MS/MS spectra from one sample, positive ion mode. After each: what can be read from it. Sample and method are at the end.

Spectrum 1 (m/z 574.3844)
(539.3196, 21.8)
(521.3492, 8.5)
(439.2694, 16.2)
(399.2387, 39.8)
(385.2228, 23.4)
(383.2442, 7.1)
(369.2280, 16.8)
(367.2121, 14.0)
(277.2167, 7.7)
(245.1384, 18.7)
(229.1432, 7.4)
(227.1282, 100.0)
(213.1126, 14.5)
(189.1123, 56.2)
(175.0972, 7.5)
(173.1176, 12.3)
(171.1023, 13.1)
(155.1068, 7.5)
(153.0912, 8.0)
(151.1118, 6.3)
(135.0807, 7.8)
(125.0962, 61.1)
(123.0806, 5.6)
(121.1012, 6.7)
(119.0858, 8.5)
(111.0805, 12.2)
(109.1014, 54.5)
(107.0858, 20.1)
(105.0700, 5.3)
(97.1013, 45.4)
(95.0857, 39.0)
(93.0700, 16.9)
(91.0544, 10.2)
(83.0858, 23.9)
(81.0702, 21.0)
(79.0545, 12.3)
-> Candidate ion formulas, none certain: C28H58NNaO7P+, score 0.08. Small ions: 173.1176 C9H17O3+, 171.1023 C9H15O3+, 155.1068 C9H15O2+, 151.1118 C10H15O+, 119.0858 C9H11+, 111.0805 C7H11O+, 109.1014 C8H13+, 107.0858 C8H11+, 105.0700 C8H9+, 97.1013 C7H13+, 95.0857 C7H11+, 93.0700 C7H9+, 91.0544 C7H7+, 83.0858 C6H11+, 81.0702 C6H9+, 79.0545 C6H7+. Eluted at 5.8 min.

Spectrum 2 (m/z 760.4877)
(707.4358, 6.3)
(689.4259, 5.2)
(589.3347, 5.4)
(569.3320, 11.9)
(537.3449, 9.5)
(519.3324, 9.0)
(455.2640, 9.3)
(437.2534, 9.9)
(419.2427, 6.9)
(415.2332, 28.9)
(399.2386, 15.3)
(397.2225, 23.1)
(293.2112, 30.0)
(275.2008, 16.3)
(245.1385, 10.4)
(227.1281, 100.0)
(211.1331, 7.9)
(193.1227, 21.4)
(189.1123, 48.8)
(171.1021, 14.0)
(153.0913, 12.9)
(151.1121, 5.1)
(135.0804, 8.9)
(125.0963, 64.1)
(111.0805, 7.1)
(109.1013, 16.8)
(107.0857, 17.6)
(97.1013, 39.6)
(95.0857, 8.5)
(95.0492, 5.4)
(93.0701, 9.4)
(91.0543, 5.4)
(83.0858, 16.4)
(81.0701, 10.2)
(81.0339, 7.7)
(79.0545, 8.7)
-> Likely formula C39H66O13 ([M+NH4]+, ion C39H70NO13+). Eluted at 5.8 min.
Peak assignments: 79.0545: C6H7+; 81.0339: C5H5O+; 81.0701: C6H9+; 83.0858: C6H11+; 91.0543: C7H7+; 93.0701: C7H9+; 95.0492: C6H7O+; 95.0857: C7H11+; 97.1013: C7H13+; 107.0857: C8H11+; 109.1013: C8H13+; 111.0805: C7H11O+; 151.1121: C10H15O+; 153.0913: C9H13O2+; 171.1021: C9H15O3+; 189.1123: C9H17O4+; 193.1227: C12H17O2+; 211.1331: C12H19O3+; 227.1281: C12H19O4+; 245.1385: C12H21O5+; 275.2008: C18H27O2+; 293.2112: C18H29O3+; 397.2225: C21H33O7+; 399.2386: C21H35O7+; 415.2332: C21H35O8+; 437.2534: C24H37O7+; 455.2640: C24H39O8+; 537.3449: C30H49O8+; 569.3320: C30H49O10+; 689.4259: C39H61O10+ (loss of H9NO3); 707.4358: C39H63O11+ (loss of 2 H2O + NH3)

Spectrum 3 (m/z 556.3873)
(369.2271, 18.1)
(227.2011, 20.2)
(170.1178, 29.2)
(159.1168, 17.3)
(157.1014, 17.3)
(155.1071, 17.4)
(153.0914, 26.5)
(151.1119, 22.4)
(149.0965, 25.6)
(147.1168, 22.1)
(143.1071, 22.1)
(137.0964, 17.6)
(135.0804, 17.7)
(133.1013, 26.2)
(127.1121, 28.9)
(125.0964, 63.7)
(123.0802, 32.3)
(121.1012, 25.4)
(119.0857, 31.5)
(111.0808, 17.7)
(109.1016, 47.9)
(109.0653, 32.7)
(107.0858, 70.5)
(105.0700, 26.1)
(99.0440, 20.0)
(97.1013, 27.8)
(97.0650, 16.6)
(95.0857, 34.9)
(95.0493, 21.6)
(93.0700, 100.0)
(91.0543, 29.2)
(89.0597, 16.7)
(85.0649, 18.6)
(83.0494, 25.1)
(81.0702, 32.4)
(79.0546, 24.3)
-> Tentative composition C30H54NO8+. Another ion of the same compound would help confirm this. Eluted at 5.8 min.
Peak assignments: 79.0546: C6H7+; 81.0702: C6H9+; 83.0494: C5H7O+; 85.0649: C5H9O+; 91.0543: C7H7+; 93.0700: C7H9+; 95.0493: C6H7O+; 95.0857: C7H11+; 97.0650: C6H9O+; 97.1013: C7H13+; 99.0440: C5H7O2+; 105.0700: C8H9+; 107.0858: C8H11+; 109.0653: C7H9O+; 109.1016: C8H13+; 111.0808: C7H11O+; 119.0857: C9H11+; 127.1121: C8H15O+; 133.1013: C10H13+; 137.0964: C9H13O+; 143.1071: C8H15O2+; 147.1168: C11H15+; 149.0965: C10H13O+; 151.1119: C10H15O+; 153.0914: C9H13O2+; 155.1071: C9H15O2+; 157.1014: C12H13+; 159.1168: C12H15+; 170.1178: C9H16NO2+; 227.2011: C14H27O2+; 369.2271: C20H33O6+

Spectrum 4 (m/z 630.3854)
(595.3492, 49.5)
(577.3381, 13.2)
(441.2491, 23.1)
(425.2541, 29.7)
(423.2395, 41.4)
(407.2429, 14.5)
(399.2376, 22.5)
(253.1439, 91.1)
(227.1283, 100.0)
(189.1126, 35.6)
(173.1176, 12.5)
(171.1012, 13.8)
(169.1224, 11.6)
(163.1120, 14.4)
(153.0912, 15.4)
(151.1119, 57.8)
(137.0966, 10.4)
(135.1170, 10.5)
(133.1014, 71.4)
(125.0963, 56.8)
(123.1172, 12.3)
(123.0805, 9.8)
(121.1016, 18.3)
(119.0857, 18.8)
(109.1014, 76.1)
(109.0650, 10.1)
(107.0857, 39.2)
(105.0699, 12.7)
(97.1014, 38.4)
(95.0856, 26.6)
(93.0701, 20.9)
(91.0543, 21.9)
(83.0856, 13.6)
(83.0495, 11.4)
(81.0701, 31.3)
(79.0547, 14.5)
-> Tentative composition C32H56NO11+. This scan alone may not settle the call. Eluted at 5.8 min.
Peak assignments: 79.0547: C6H7+; 81.0701: C6H9+; 83.0495: C5H7O+; 83.0856: C6H11+; 91.0543: C7H7+; 93.0701: C7H9+; 95.0856: C7H11+; 97.1014: C7H13+; 105.0699: C8H9+; 107.0857: C8H11+; 109.0650: C7H9O+; 109.1014: C8H13+; 119.0857: C9H11+; 123.1172: C9H15+; 133.1014: C10H13+; 135.1170: C10H15+; 137.0966: C9H13O+; 151.1119: C10H15O+; 153.0912: C9H13O2+; 163.1120: C11H15O+; 169.1224: C10H17O2+; 171.1012: C9H15O3+; 173.1176: C9H17O3+; 189.1126: C9H17O4+; 227.1283: C12H19O4+; 253.1439: C14H21O4+; 399.2376: C21H35O7+; 407.2429: C23H35O6+; 423.2395: C23H35O7+; 425.2541: C23H37O7+; 441.2491: C23H37O8+; 577.3381: C32H49O9+ (loss of 2 H2O + NH3); 595.3492: C32H51O10+ (loss of H2O + NH3)

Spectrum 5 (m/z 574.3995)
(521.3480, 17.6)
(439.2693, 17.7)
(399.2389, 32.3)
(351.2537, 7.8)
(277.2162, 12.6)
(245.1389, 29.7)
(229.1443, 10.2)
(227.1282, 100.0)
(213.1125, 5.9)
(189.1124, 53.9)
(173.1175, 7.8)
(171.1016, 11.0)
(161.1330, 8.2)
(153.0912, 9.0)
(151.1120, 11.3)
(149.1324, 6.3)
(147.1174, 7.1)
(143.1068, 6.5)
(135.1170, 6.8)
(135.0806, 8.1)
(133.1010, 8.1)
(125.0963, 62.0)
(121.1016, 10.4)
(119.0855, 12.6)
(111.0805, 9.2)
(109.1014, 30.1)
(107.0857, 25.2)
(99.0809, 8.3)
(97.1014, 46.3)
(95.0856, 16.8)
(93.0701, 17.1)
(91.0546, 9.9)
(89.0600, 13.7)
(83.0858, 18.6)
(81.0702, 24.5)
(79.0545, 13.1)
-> Small ions: 173.1175 C9H17O3+, 161.1330 C12H17+, 151.1120 C10H15O+, 149.1324 C11H17+, 147.1174 C11H15+, 143.1068 C8H15O2+, 135.1170 C10H15+, 133.1010 C10H13+, 119.0855 C9H11+, 111.0805 C7H11O+, 109.1014 C8H13+, 107.0857 C8H11+, 99.0809 C6H11O+, 97.1014 C7H13+, 95.0856 C7H11+, 93.0701 C7H9+, 91.0546 C7H7+, 89.0600 C4H9O2+, 83.0858 C6H11+, 81.0702 C6H9+, 79.0545 C6H7+. Eluted at 5.9 min.

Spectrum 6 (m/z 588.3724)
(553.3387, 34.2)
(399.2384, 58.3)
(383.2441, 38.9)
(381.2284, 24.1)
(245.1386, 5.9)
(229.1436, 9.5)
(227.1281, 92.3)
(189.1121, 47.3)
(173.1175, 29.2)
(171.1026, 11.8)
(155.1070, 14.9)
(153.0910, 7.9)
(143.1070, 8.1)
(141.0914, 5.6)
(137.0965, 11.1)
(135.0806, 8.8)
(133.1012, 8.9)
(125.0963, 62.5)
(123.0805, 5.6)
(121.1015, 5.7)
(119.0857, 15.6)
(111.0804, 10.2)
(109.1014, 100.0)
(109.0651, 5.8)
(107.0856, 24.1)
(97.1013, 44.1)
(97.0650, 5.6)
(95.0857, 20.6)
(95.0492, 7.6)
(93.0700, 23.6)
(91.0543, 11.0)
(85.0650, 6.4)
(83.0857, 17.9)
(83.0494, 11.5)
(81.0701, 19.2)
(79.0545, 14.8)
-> Tentative composition C30H54NO10+. Eluted at 5.9 min.
Peak assignments: 79.0545: C6H7+; 81.0701: C6H9+; 83.0494: C5H7O+; 83.0857: C6H11+; 85.0650: C5H9O+; 91.0543: C7H7+; 93.0700: C7H9+; 95.0492: C6H7O+; 95.0857: C7H11+; 97.0650: C6H9O+; 97.1013: C7H13+; 107.0856: C8H11+; 109.0651: C7H9O+; 109.1014: C8H13+; 111.0804: C7H11O+; 119.0857: C9H11+; 133.1012: C10H13+; 137.0965: C9H13O+; 141.0914: C8H13O2+; 143.1070: C8H15O2+; 153.0910: C9H13O2+; 155.1070: C9H15O2+; 171.1026: C9H15O3+; 173.1175: C9H17O3+; 189.1121: C9H17O4+; 227.1281: C12H19O4+; 229.1436: C12H21O4+; 245.1386: C12H21O5+; 381.2284: C21H33O6+; 383.2441: C21H35O6+; 399.2384: C21H35O7+; 553.3387: C30H49O9+ (loss of H2O + NH3)

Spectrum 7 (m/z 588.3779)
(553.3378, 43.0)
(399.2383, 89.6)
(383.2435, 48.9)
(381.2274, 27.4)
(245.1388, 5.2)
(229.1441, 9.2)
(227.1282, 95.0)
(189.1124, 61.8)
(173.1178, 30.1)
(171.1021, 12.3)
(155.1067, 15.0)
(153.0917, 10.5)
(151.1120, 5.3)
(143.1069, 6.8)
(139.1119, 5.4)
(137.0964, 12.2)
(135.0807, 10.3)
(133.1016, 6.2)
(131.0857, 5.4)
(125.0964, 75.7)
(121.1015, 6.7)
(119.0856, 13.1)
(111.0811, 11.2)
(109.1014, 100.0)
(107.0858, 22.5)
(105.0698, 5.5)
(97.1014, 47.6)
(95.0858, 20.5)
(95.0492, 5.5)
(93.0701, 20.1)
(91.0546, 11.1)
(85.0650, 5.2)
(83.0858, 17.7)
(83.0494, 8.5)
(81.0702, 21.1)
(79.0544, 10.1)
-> Tentative composition C30H54NO10+. This spectrum alone may not be enough to confirm it. Eluted at 5.9 min.
Possible structures for C30H50O10 [M+NH4]+ (probability): CC(O)CC1CCC(C(C)C(=O)OC(C)CC2CCC(C(C)C(=O)OC(C)CC3CCC(C(C)C(=O)O)O3)O2)O1 (in silico) (0.14); something else (0.86)
Peak assignments: 79.0544: C6H7+; 81.0702: C6H9+; 83.0494: C5H7O+; 83.0858: C6H11+; 85.0650: C5H9O+; 91.0546: C7H7+; 93.0701: C7H9+; 95.0492: C6H7O+; 95.0858: C7H11+; 97.1014: C7H13+; 105.0698: C8H9+; 107.0858: C8H11+; 109.1014: C8H13+; 111.0811: C7H11O+; 119.0856: C9H11+; 131.0857: C10H11+; 133.1016: C10H13+; 137.0964: C9H13O+; 139.1119: C9H15O+; 143.1069: C8H15O2+; 151.1120: C10H15O+; 153.0917: C9H13O2+; 155.1067: C9H15O2+; 171.1021: C9H15O3+; 173.1178: C9H17O3+; 189.1124: C9H17O4+; 227.1282: C12H19O4+; 229.1441: C12H21O4+; 245.1388: C12H21O5+; 381.2274: C21H33O6+; 383.2435: C21H35O6+; 399.2383: C21H35O7+; 553.3378: C30H49O9+ (loss of H2O + NH3)

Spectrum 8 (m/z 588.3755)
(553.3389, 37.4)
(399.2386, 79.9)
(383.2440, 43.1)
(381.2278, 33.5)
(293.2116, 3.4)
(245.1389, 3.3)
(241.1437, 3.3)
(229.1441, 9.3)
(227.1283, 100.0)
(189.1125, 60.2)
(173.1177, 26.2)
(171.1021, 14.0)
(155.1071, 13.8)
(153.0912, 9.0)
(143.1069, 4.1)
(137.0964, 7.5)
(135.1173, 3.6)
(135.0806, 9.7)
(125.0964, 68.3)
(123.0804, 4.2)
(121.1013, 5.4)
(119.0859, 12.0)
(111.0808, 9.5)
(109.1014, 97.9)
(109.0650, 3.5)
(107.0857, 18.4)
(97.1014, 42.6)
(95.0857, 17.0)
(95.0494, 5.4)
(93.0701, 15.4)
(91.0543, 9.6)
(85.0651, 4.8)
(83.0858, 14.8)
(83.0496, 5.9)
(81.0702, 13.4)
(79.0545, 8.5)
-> Tentative composition C30H54NO10+. Eluted at 5.9 min.
Peak assignments: 79.0545: C6H7+; 81.0702: C6H9+; 83.0496: C5H7O+; 83.0858: C6H11+; 85.0651: C5H9O+; 91.0543: C7H7+; 93.0701: C7H9+; 95.0494: C6H7O+; 95.0857: C7H11+; 97.1014: C7H13+; 107.0857: C8H11+; 109.1014: C8H13+; 111.0808: C7H11O+; 119.0859: C9H11+; 137.0964: C9H13O+; 143.1069: C8H15O2+; 153.0912: C9H13O2+; 155.1071: C9H15O2+; 171.1021: C9H15O3+; 173.1177: C9H17O3+; 189.1125: C9H17O4+; 227.1283: C12H19O4+; 229.1441: C12H21O4+; 381.2278: C21H33O6+; 383.2440: C21H35O6+; 399.2386: C21H35O7+; 553.3389: C30H49O9+ (loss of H2O + NH3)

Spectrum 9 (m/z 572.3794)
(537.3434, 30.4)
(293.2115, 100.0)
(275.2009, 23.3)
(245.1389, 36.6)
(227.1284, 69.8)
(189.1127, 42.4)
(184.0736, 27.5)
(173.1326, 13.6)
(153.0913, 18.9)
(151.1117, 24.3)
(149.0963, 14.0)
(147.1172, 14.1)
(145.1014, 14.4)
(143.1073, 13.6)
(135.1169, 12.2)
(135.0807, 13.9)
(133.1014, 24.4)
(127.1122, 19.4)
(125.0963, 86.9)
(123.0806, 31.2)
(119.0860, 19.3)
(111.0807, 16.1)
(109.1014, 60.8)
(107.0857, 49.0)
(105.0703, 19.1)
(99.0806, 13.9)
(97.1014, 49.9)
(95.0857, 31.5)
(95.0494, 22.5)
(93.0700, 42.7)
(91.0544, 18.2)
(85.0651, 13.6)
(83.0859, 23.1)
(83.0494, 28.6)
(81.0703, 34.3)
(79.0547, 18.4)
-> Likely formula C30H50O9 ([M+NH4]+, ion C30H54NO9+). Eluted at 5.9 min.
Peak assignments: 79.0547: C6H7+; 81.0703: C6H9+; 83.0494: C5H7O+; 83.0859: C6H11+; 85.0651: C5H9O+; 91.0544: C7H7+; 93.0700: C7H9+; 95.0494: C6H7O+; 95.0857: C7H11+; 97.1014: C7H13+; 99.0806: C6H11O+; 105.0703: C8H9+; 107.0857: C8H11+; 109.1014: C8H13+; 111.0807: C7H11O+; 119.0860: C9H11+; 127.1122: C8H15O+; 133.1014: C10H13+; 135.1169: C10H15+; 143.1073: C8H15O2+; 145.1014: C11H13+; 147.1172: C11H15+; 149.0963: C10H13O+; 151.1117: C10H15O+; 153.0913: C9H13O2+; 173.1326: C13H17+; 184.0736: C9H12O4+•; 189.1127: C9H17O4+; 227.1284: C12H19O4+; 245.1389: C12H21O5+; 275.2009: C18H27O2+; 293.2115: C18H29O3+; 537.3434: C30H49O8+ (loss of H2O + NH3)

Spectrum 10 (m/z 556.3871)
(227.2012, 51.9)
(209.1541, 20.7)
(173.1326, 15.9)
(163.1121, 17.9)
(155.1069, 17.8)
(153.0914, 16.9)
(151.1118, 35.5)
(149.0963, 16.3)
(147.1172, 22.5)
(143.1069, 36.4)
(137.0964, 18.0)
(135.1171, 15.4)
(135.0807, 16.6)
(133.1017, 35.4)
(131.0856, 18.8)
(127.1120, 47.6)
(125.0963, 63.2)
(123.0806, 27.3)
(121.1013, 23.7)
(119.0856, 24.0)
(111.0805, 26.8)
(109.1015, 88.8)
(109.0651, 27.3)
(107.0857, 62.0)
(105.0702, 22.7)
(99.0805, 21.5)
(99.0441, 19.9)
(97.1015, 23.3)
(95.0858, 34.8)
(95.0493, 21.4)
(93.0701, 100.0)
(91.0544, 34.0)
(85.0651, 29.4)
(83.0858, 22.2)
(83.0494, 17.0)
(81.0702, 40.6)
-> Likely formula C30H50O8 ([M+NH4]+, ion C30H54NO8+). Another ion of the same compound would help confirm this. Eluted at 5.9 min.
Peak assignments: 81.0702: C6H9+; 83.0494: C5H7O+; 83.0858: C6H11+; 85.0651: C5H9O+; 91.0544: C7H7+; 93.0701: C7H9+; 95.0493: C6H7O+; 95.0858: C7H11+; 97.1015: C7H13+; 99.0441: C5H7O2+; 99.0805: C6H11O+; 105.0702: C8H9+; 107.0857: C8H11+; 109.0651: C7H9O+; 109.1015: C8H13+; 111.0805: C7H11O+; 119.0856: C9H11+; 127.1120: C8H15O+; 131.0856: C10H11+; 133.1017: C10H13+; 135.1171: C10H15+; 137.0964: C9H13O+; 143.1069: C8H15O2+; 147.1172: C11H15+; 149.0963: C10H13O+; 151.1118: C10H15O+; 153.0914: C9H13O2+; 155.1069: C9H15O2+; 163.1121: C11H15O+; 173.1326: C13H17+; 209.1541: C13H21O2+; 227.2012: C14H27O2+

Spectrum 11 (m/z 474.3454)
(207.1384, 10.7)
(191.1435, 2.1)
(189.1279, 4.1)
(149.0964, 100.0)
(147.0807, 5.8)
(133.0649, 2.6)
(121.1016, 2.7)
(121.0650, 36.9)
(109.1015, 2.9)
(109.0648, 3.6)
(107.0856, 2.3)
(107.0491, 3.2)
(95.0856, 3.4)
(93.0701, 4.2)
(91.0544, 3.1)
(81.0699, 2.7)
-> Small ions: 149.0964 C10H13O+, 121.0650 C8H9O+. Eluted at 6.0 min.

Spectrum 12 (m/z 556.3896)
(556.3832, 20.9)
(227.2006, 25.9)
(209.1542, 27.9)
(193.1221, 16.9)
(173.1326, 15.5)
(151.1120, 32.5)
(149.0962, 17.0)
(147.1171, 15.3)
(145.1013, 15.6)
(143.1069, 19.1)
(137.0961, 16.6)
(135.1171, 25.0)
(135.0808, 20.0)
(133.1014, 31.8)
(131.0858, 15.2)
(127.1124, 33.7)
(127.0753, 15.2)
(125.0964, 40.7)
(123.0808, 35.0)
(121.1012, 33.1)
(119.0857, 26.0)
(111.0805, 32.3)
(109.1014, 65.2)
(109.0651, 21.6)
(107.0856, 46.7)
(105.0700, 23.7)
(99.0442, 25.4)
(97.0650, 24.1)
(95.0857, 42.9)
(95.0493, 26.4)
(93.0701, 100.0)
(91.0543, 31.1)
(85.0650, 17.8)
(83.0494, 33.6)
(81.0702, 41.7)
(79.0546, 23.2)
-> Small ions: 173.1326 C13H17+, 151.1120 C10H15O+, 149.0962 C10H13O+, 147.1171 C11H15+, 145.1013 C11H13+, 143.1069 C8H15O2+, 137.0961 C9H13O+, 135.1171 C10H15+, 133.1014 C10H13+, 131.0858 C10H11+, 127.1124 C8H15O+, 127.0753 C7H11O2+, 119.0857 C9H11+, 111.0805 C7H11O+, 109.1014 C8H13+, 109.0651 C7H9O+, 107.0856 C8H11+, 105.0700 C8H9+, 99.0442 C5H7O2+, 97.0650 C6H9O+, 95.0857 C7H11+, 95.0493 C6H7O+, 93.0701 C7H9+, 91.0543 C7H7+, 85.0650 C5H9O+, 83.0494 C5H7O+, 81.0702 C6H9+, 79.0546 C6H7+. Eluted at 6.0 min.

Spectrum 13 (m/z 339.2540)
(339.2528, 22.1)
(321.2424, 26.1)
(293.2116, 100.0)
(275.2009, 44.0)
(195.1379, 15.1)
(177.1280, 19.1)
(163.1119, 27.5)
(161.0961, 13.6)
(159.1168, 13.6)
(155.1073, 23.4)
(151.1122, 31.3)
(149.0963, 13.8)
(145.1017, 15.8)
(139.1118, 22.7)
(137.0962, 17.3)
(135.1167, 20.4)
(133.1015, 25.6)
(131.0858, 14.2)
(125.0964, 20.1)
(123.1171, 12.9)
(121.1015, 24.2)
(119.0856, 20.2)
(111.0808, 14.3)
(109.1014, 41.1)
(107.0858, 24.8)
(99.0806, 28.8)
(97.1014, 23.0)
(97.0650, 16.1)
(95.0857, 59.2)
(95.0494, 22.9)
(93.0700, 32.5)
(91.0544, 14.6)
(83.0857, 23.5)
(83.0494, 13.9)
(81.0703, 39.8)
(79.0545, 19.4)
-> Tentatively the lipid FA 18:3;O2 ethyl ester (C20H34O4, [M+H]+). Eluted at 6.0 min.
Peak assignments: 79.0545: C6H7+; 81.0703: C6H9+; 83.0494: C5H7O+; 83.0857: C6H11+; 91.0544: C7H7+; 93.0700: C7H9+; 95.0494: C6H7O+; 95.0857: C7H11+; 97.0650: C6H9O+; 97.1014: C7H13+; 99.0806: C6H11O+; 107.0858: C8H11+; 109.1014: C8H13+; 111.0808: C7H11O+; 119.0856: C9H11+; 123.1171: C9H15+; 131.0858: C10H11+; 133.1015: C10H13+; 135.1167: C10H15+; 137.0962: C9H13O+; 139.1118: C9H15O+; 145.1017: C11H13+; 149.0963: C10H13O+; 151.1122: C10H15O+; 155.1073: C9H15O2+; 159.1168: C12H15+; 161.0961: C11H13O+; 163.1119: C11H15O+; 177.1280: C12H17O+; 195.1379: C12H19O2+; 275.2009: C18H27O2+ (loss of C2H8O2); 293.2116: C18H29O3+ (loss of C2H6O); 321.2424: C20H33O3+ (loss of H2O); 339.2528: precursor

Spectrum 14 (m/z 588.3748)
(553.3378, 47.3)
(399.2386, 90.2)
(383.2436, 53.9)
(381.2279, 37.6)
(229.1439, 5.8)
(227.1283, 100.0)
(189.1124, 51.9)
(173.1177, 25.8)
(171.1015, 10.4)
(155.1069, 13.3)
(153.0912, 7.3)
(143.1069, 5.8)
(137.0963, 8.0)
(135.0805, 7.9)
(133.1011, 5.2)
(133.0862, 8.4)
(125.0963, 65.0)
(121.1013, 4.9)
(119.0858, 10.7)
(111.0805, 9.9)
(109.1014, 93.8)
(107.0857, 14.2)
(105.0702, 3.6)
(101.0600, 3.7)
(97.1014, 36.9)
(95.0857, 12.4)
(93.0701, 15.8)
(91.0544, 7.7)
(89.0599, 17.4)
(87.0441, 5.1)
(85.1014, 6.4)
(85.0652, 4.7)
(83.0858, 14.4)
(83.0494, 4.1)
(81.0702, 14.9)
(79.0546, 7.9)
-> Tentative composition C30H54NO10+. Eluted at 6.0 min.
Peak assignments: 79.0546: C6H7+; 81.0702: C6H9+; 83.0494: C5H7O+; 83.0858: C6H11+; 85.0652: C5H9O+; 85.1014: C6H13+; 87.0441: C4H7O2+; 89.0599: C4H9O2+; 91.0544: C7H7+; 93.0701: C7H9+; 95.0857: C7H11+; 97.1014: C7H13+; 107.0857: C8H11+; 109.1014: C8H13+; 111.0805: C7H11O+; 119.0858: C9H11+; 133.0862: C6H13O3+; 133.1011: C10H13+; 137.0963: C9H13O+; 143.1069: C8H15O2+; 153.0912: C9H13O2+; 155.1069: C9H15O2+; 171.1015: C9H15O3+; 173.1177: C9H17O3+; 189.1124: C9H17O4+; 227.1283: C12H19O4+; 229.1439: C12H21O4+; 381.2279: C21H33O6+; 383.2436: C21H35O6+; 399.2386: C21H35O7+; 553.3378: C30H49O9+ (loss of H2O + NH3)

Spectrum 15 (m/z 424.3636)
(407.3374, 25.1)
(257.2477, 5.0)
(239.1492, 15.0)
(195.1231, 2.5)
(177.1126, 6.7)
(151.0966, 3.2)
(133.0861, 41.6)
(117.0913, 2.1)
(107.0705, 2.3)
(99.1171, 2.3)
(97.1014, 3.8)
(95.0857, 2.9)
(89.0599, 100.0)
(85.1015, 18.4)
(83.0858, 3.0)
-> [M+NH4]+ of C22H46O6; probably Laureth-5, CCCCCCCCCCCCOCCOCCOCCOCCOCCO or a near isomer. Likely class: Organooxygen compounds. Eluted at 6.0 min.
Possible structures for C22H46O6 [M+NH4]+ (probability): Laureth-5, CCCCCCCCCCCCOCCOCCOCCOCCOCCO (0.82); something else (0.18)
Peak assignments: 85.1015: C6H13+; 239.1492: C10H23O6+; 407.3374: C22H47O6+ (loss of NH3)

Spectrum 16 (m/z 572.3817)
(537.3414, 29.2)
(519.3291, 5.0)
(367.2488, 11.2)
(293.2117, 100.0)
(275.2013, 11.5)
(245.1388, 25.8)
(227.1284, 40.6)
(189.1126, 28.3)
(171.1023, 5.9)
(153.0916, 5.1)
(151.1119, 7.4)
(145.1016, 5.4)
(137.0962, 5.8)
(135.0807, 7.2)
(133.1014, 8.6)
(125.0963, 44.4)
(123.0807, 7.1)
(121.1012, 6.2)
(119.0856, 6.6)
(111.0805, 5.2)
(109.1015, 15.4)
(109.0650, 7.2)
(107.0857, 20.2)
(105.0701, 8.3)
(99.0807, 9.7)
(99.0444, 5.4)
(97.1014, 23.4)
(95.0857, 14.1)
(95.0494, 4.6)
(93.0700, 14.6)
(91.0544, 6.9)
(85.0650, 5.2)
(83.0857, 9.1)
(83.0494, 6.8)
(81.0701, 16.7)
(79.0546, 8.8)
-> Likely formula C30H50O9 ([M+NH4]+, ion C30H54NO9+). Eluted at 6.0 min.
Peak assignments: 79.0546: C6H7+; 81.0701: C6H9+; 83.0494: C5H7O+; 83.0857: C6H11+; 85.0650: C5H9O+; 91.0544: C7H7+; 93.0700: C7H9+; 95.0494: C6H7O+; 95.0857: C7H11+; 97.1014: C7H13+; 99.0444: C5H7O2+; 99.0807: C6H11O+; 105.0701: C8H9+; 107.0857: C8H11+; 109.0650: C7H9O+; 109.1015: C8H13+; 111.0805: C7H11O+; 119.0856: C9H11+; 133.1014: C10H13+; 137.0962: C9H13O+; 145.1016: C11H13+; 151.1119: C10H15O+; 153.0916: C9H13O2+; 171.1023: C9H15O3+; 189.1126: C9H17O4+; 227.1284: C12H19O4+; 245.1388: C12H21O5+; 275.2013: C18H27O2+; 293.2117: C18H29O3+; 367.2488: C21H35O5+; 537.3414: C30H49O8+ (loss of H2O + NH3)

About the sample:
Organism listed for the study: Homo sapiens
Instrument: Q Exactive
Sample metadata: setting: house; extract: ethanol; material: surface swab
Project: Homechem LCMS data
MassIVE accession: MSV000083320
